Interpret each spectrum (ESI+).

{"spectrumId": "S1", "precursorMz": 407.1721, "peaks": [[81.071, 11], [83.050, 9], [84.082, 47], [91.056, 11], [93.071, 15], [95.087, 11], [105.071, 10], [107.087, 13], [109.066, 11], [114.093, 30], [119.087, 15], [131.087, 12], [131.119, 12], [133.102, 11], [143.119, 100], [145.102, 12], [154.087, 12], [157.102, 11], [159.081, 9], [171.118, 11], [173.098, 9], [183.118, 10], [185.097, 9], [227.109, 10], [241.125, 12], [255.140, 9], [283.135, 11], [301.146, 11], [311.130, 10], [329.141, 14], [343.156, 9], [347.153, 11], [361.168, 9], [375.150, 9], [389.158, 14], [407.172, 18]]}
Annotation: Precursor loses C2H4O2 to 347.153. Small ions: 171.118 C13H15+, 157.102 C12H13+, 131.119 C6H15N2O+, 131.087 C10H11+, 119.087 C9H11+, 114.093 C6H12NO+, 109.066 C7H9O+, 107.087 C8H11+, 105.071 C8H9+, 95.087 C7H11+, 93.071 C7H9+, 91.056 C7H7+, 84.082 C5H10N+, 83.050 C5H7O+, 81.071 C6H9+. Commonly read as 84.082 (lysine or pipecolate immonium), though other structures fit. Formula candidates: C22H23N4O4+, score 0.26. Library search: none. RT 411 s.

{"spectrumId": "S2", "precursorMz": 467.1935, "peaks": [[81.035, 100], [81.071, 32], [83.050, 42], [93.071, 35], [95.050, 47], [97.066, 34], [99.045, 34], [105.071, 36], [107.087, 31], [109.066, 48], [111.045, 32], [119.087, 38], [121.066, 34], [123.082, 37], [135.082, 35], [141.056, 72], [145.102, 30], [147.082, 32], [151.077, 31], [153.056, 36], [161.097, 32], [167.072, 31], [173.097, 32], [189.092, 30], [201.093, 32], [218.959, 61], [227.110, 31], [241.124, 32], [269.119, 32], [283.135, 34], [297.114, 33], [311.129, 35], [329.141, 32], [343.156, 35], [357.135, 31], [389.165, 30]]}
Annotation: C23H31O10+; most likely C23H30O10 as [M+H]+. No structure assigned. RT 413 s.
Annotated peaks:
- 81.035 C5H5O+
- 81.071 C6H9+
- 83.050 C5H7O+
- 93.071 C7H9+
- 95.050 C6H7O+
- 97.066 C6H9O+
- 99.045 C5H7O2+
- 105.071 C8H9+
- 107.087 C8H11+
- 109.066 C7H9O+
- 111.045 C6H7O2+
- 119.087 C9H11+
- 121.066 C8H9O+
- 141.056 C7H9O3+
- 147.082 C10H11O+
- 151.077 C9H11O2+
- 153.056 C8H9O3+
- 161.097 C11H13O+
- 167.072 C9H11O3+
- 173.097 C12H13O+
- 189.092 C12H13O2+
- 201.093 C13H13O2+
- 227.110 C15H15O2+
- 241.124 C16H17O2+
- 269.119 C17H17O3+ loss of C6H14O7
- 283.135 C18H19O3+ loss of C5H12O7
- 329.141 C19H21O5+ loss of C4H10O5
- 343.156 C20H23O5+ loss of C3H8O5
- 357.135 C20H21O6+ loss of C3H10O4

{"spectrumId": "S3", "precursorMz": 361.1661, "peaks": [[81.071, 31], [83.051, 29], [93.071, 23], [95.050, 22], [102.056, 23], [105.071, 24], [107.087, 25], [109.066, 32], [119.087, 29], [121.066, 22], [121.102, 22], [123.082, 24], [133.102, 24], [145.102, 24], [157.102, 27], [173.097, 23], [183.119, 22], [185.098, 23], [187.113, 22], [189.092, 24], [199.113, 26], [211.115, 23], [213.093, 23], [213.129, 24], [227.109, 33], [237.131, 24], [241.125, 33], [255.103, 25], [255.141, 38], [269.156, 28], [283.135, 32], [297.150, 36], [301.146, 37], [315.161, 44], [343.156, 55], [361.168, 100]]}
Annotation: C20H25O6+; most likely C20H24O6 as [M+H]+. No structure assigned. RT 410 s.
Annotated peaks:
- 81.071 C6H9+
- 83.051 C5H7O+
- 93.071 C7H9+
- 95.050 C6H7O+
- 105.071 C8H9+
- 107.087 C8H11+
- 109.066 C7H9O+
- 119.087 C9H11+
- 121.066 C8H9O+
- 157.102 C12H13+
- 173.097 C12H13O+ loss of C8H12O5
- 183.119 C14H15+ loss of C6H10O6
- 185.098 C13H13O+ loss of C7H12O5
- 187.113 C13H15O+ loss of C7H10O5
- 189.092 C12H13O2+ loss of C8H12O4
- 199.113 C14H15O+ loss of C6H10O5
- 213.093 C14H13O2+ loss of C6H12O4
- 213.129 C15H17O+ loss of C5H8O5
- 227.109 C15H15O2+ loss of C5H10O4
- 241.125 C16H17O2+ loss of C4H8O4
- 255.103 C16H15O3+ loss of C4H10O3
- 255.141 C17H19O2+ loss of C3H6O4
- 269.156 C18H21O2+ loss of C2H4O4
- 283.135 C18H19O3+ loss of C2H6O3
- 297.150 C19H21O3+ loss of CH2O2 + H2O
- 301.146 C18H21O4+ loss of C2H4O2
- 315.161 C19H23O4+ loss of CH2O2
- 343.156 C20H23O5+ loss of H2O
- 361.168 precursor

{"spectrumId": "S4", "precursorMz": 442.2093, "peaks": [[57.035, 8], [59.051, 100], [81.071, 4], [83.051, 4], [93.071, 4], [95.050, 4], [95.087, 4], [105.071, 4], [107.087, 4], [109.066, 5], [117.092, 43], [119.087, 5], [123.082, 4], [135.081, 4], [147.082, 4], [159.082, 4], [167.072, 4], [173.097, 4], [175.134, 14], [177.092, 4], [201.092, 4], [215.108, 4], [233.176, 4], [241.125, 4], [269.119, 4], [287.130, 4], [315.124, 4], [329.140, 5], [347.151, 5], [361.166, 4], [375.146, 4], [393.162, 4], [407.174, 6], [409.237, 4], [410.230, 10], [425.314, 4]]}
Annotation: Best ion formula, uncertain: C21H32NO9+. This ion alone may not settle the call. RT 416 s.
Annotated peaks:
- 57.035 C3H5O+
- 59.051 C3H7O+
- 81.071 C6H9+
- 83.051 C5H7O+
- 93.071 C7H9+
- 95.050 C6H7O+
- 107.087 C8H11+
- 109.066 C7H9O+
- 117.092 C6H13O2+
- 119.087 C9H11+
- 173.097 C12H13O+
- 175.134 C9H19O3+
- 215.108 C14H15O2+
- 233.176 C12H25O4+
- 329.140 C19H21O5+ loss of C2H11NO4
- 347.151 C19H23O6+ loss of C2H9NO3
- 375.146 C20H23O7+ loss of CH9NO2
- 407.174 C21H27O8+ loss of H2O + NH3

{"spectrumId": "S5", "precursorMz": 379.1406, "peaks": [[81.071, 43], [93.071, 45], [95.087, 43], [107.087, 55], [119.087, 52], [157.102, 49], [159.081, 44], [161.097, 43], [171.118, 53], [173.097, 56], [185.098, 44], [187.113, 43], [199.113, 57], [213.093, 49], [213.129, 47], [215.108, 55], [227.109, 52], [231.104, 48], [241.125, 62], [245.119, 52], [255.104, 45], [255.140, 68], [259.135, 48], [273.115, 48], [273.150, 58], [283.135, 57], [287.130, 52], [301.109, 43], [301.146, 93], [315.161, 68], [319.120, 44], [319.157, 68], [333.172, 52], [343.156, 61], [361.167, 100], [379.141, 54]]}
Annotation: Probably not a sample metabolite as such: calcium adduct ion, CaC14H26N3O5Na+. RT 417 s.

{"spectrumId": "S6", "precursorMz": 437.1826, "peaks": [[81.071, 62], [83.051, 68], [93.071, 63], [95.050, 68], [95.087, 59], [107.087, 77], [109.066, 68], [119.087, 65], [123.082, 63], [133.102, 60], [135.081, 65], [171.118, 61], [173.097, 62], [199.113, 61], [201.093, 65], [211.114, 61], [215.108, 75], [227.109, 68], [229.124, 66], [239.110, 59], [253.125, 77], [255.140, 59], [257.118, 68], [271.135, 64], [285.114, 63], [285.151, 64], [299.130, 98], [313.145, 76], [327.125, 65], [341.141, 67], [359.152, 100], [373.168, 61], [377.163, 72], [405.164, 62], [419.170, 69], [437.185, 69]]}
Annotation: C22H29O9+; most likely C22H28O9 as [M+H]+. No structure assigned. RT 413 s.
Annotated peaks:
- 81.071 C6H9+
- 83.051 C5H7O+
- 93.071 C7H9+
- 95.050 C6H7O+
- 95.087 C7H11+
- 107.087 C8H11+
- 109.066 C7H9O+
- 119.087 C9H11+
- 171.118 C13H15+
- 173.097 C12H13O+
- 199.113 C14H15O+
- 201.093 C13H13O2+
- 211.114 C15H15O+
- 215.108 C14H15O2+
- 227.109 C15H15O2+
- 229.124 C15H17O2+
- 253.125 C17H17O2+ loss of C5H12O7
- 255.140 C17H19O2+ loss of C5H10O7
- 257.118 C16H17O3+ loss of C6H12O6
- 271.135 C17H19O3+ loss of C5H10O6
- 285.114 C17H17O4+ loss of C5H12O5
- 285.151 C18H21O3+ loss of C4H8O6
- 299.130 C18H19O4+ loss of C4H10O5
- 313.145 C19H21O4+ loss of C3H8O5
- 327.125 C19H19O5+ loss of C3H10O4
- 341.141 C20H21O5+ loss of C2H8O4
- 359.152 C20H23O6+ loss of C2H6O3
- 373.168 C21H25O6+ loss of CH2O2 + H2O
- 377.163 C20H25O7+ loss of C2H4O2
- 437.185 precursor

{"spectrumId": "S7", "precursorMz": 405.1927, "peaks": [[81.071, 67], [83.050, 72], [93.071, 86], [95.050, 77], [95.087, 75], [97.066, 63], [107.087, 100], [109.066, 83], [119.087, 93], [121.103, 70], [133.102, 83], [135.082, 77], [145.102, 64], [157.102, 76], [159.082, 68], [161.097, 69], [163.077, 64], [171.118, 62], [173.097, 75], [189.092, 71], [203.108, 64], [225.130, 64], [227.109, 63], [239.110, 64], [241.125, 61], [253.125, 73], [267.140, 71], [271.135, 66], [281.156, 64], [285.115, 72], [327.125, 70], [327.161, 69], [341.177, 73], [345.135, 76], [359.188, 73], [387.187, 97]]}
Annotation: C22H29O7+; most likely C22H28O7 as [M+H]+. No structure assigned. RT 418 s.
Annotated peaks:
- 81.071 C6H9+
- 83.050 C5H7O+
- 93.071 C7H9+
- 95.050 C6H7O+
- 95.087 C7H11+
- 97.066 C6H9O+
- 107.087 C8H11+
- 109.066 C7H9O+
- 119.087 C9H11+
- 157.102 C12H13+
- 159.082 C11H11O+
- 161.097 C11H13O+
- 163.077 C10H11O2+
- 171.118 C13H15+
- 173.097 C12H13O+
- 189.092 C12H13O2+
- 203.108 C13H15O2+
- 225.130 C16H17O+ loss of C6H12O6
- 227.109 C15H15O2+ loss of C7H14O5
- 241.125 C16H17O2+ loss of C6H12O5
- 253.125 C17H17O2+ loss of C5H12O5
- 267.140 C18H19O2+ loss of C4H10O5
- 271.135 C17H19O3+ loss of C5H10O4
- 281.156 C19H21O2+ loss of C3H8O5
- 285.115 C17H17O4+ loss of C5H12O3
- 327.125 C19H19O5+ loss of C3H10O2
- 327.161 C20H23O4+ loss of C2H6O3
- 341.177 C21H25O4+ loss of CH2O2 + H2O
- 345.135 C19H21O6+ loss of C3H8O
- 359.188 C21H27O5+ loss of CH2O2

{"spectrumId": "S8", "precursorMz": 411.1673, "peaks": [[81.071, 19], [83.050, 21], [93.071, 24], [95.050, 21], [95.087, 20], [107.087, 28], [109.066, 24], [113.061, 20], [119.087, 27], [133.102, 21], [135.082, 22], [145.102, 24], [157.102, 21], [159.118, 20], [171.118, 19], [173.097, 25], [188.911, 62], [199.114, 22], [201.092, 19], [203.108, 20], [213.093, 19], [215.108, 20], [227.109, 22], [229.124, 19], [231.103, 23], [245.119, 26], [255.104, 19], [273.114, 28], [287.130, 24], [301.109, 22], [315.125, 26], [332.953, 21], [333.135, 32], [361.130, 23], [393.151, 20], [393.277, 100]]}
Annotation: C20H27O9+; most likely C20H26O9 as [M+H]+. No structure assigned. RT 411 s.
Annotated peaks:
- 81.071 C6H9+
- 83.050 C5H7O+
- 93.071 C7H9+
- 95.050 C6H7O+
- 95.087 C7H11+
- 107.087 C8H11+
- 109.066 C7H9O+
- 113.061 C6H9O2+
- 119.087 C9H11+
- 157.102 C12H13+
- 159.118 C12H15+
- 171.118 C13H15+
- 173.097 C12H13O+
- 199.114 C14H15O+
- 201.092 C13H13O2+
- 203.108 C13H15O2+
- 213.093 C14H13O2+ loss of C6H14O7
- 215.108 C14H15O2+ loss of C6H12O7
- 227.109 C15H15O2+ loss of C5H12O7
- 229.124 C15H17O2+ loss of C5H10O7
- 231.103 C14H15O3+ loss of C6H12O6
- 245.119 C15H17O3+ loss of C5H10O6
- 273.114 C16H17O4+ loss of C4H10O5
- 287.130 C17H19O4+ loss of C3H8O5
- 301.109 C17H17O5+ loss of C3H10O4
- 315.125 C18H19O5+ loss of C2H8O4
- 333.135 C18H21O6+ loss of C2H6O3
- 361.130 C19H21O7+ loss of CH6O2

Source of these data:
Listed for the study as a whole: Synechococcus, environmental samples
Mass spectrometer: Q Exactive
Run details: material: marine DOM; method: Pos mode, MS2
Dataset: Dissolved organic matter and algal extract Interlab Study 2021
Tags: Marine water, Phytoplankton
MassIVE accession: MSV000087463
